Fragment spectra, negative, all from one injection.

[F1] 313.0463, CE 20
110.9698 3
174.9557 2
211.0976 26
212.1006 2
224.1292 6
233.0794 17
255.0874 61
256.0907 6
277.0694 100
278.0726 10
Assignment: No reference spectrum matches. No confident formula. Losses from the precursor: HCl to 277.0694, HPO3 to 233.0794.

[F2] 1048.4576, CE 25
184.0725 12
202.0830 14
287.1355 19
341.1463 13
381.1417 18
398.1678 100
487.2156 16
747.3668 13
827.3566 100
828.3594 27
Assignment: Tentative composition C45H66N11O18-.
Peaks: 184.0725 C7H10N3O3- | 202.0830 C7H12N3O4- | 287.1355 C11H19N4O5-

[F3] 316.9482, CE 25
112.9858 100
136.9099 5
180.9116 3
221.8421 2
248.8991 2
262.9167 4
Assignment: Likely inorganic or metal-containing ion.

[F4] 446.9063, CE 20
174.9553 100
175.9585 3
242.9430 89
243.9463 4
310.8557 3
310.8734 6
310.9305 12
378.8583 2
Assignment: Likely inorganic or metal-containing ion.

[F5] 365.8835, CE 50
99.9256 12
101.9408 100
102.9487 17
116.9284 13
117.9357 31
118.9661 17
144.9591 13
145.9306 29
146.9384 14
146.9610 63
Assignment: Likely inorganic or metal-containing ion.

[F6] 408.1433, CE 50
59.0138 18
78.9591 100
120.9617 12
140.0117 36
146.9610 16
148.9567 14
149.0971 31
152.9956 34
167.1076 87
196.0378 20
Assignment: Tentatively the lipid LPS 10:2 (C16H28NO9P, [M-H]-).
Peaks: 59.0138 C2H3O2- | 78.9591 O3P- | 140.0117 C2H7NO4P- | 149.0971 C10H13O- | 152.9956 C3H6O5P- | 167.1076 C10H15O2- | 196.0378 C5H11NO5P-

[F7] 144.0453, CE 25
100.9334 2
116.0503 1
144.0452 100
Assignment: Ion C9H6NO-, likely [M-H]- of C9H7NO; structure open.

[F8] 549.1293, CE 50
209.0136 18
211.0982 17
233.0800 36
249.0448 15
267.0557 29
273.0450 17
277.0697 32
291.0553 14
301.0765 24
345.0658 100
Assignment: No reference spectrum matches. No confident formula.

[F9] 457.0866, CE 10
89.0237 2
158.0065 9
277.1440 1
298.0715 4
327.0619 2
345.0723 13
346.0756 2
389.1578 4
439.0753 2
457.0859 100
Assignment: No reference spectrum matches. No confident formula. Losses from the precursor: H2O to 439.0753. Fragments with one fitting formula: 89.0237 C3H5O3-.

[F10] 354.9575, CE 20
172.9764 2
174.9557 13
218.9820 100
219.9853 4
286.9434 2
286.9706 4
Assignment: Likely inorganic or metal-containing ion.

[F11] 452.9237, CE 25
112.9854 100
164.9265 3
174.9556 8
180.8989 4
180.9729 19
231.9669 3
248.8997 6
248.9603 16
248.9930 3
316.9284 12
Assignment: Likely inorganic or metal-containing ion.

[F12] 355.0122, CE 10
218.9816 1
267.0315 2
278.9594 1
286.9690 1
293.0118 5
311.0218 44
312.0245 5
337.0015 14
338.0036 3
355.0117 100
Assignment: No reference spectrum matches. Ranked ion formulas (unconfirmed): C14H11O9S- (64% of fragment height). Losses from the precursor: H2O to 337.0015, CO2 to 311.0218.

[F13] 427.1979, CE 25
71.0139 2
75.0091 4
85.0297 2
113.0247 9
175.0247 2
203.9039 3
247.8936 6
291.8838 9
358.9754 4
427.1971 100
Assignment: Tentative composition C21H31O9-.

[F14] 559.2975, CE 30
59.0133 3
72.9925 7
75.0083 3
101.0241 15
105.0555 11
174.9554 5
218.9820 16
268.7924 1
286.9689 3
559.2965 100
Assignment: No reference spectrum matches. No confident formula. Fragments with one fitting formula: 105.0555 C4H9O3-, 101.0241 C4H5O3-, 75.0083 C2H3O3-, 72.9925 C2HO3-, 59.0133 C2H3O2-.

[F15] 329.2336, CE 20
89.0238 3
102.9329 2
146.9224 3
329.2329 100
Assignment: Tentative composition C18H33O5-.

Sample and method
Study organism: Homo sapiens
Data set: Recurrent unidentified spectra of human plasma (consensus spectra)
